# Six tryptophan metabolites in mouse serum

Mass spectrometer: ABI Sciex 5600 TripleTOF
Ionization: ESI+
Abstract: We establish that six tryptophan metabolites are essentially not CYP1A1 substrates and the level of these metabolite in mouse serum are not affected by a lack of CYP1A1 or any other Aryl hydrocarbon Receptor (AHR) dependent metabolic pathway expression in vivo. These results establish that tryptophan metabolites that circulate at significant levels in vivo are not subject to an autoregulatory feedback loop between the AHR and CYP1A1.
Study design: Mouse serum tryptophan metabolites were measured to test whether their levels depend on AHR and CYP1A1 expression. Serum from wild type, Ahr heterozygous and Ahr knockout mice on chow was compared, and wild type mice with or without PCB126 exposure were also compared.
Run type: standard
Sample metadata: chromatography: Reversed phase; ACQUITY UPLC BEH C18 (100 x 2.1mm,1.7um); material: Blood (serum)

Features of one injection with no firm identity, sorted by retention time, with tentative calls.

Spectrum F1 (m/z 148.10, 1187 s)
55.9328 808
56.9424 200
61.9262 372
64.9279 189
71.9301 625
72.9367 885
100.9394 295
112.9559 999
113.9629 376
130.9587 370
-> Reads as inorganic or metal-containing ion. Estimated probability 0.80.

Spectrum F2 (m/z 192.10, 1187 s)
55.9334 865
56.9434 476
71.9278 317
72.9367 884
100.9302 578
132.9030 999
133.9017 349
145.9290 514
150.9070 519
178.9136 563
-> Reads as inorganic or metal-containing ion. Estimated probability 0.80.

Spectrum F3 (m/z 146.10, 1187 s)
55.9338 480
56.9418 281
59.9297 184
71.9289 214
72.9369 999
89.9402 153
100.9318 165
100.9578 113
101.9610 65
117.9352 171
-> Reads as inorganic or metal-containing ion. Estimated probability 0.80.

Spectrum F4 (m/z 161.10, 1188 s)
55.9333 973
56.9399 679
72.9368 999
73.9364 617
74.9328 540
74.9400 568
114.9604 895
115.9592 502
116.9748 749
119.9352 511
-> Reads as inorganic or metal-containing ion. Estimated probability 0.80.

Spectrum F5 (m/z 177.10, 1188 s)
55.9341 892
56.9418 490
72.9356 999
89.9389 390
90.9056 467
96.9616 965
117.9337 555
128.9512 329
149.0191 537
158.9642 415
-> Reads as inorganic or metal-containing ion. Estimated probability 0.80.

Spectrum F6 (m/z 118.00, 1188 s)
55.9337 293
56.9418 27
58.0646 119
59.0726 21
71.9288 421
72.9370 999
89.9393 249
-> Reads as inorganic or metal-containing ion. Estimated probability 0.80.

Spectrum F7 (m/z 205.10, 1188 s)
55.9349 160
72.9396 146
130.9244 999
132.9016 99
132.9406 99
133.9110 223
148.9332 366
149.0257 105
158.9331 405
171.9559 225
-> Reads as inorganic or metal-containing ion. Estimated probability 0.80.

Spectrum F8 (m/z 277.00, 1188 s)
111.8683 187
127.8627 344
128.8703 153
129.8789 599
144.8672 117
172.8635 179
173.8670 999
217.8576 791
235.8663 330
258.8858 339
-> Reads as inorganic or metal-containing ion. Estimated probability 0.80.

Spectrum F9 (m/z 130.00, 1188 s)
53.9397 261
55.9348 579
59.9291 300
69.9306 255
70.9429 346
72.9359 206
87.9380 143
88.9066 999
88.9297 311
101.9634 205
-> Reads as inorganic or metal-containing ion. Estimated probability 0.80.

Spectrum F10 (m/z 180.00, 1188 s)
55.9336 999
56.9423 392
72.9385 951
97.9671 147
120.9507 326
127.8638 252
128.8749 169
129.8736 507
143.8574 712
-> Reads as inorganic or metal-containing ion. Estimated probability 0.80.

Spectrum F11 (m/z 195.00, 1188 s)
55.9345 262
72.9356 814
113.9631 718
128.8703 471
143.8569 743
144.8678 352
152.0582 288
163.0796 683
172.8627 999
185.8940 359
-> Reads as inorganic or metal-containing ion. Estimated probability 0.80.

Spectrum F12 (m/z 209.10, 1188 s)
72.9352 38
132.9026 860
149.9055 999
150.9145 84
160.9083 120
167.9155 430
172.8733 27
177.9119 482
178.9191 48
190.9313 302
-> Reads as inorganic or metal-containing ion. Estimated probability 0.80.

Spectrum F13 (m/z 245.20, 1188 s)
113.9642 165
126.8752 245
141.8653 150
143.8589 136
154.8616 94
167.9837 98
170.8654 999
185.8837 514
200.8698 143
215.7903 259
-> Reads as inorganic or metal-containing ion. This scan alone may not settle the call. Estimated probability 0.78.

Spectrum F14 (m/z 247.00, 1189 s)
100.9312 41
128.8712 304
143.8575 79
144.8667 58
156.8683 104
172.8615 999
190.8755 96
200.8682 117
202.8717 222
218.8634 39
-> Reads as inorganic or metal-containing ion. Estimated probability 0.80.

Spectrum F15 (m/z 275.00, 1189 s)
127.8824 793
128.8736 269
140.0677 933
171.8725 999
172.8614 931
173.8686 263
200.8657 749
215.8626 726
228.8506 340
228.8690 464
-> Reads as inorganic or metal-containing ion. Estimated probability 0.80.
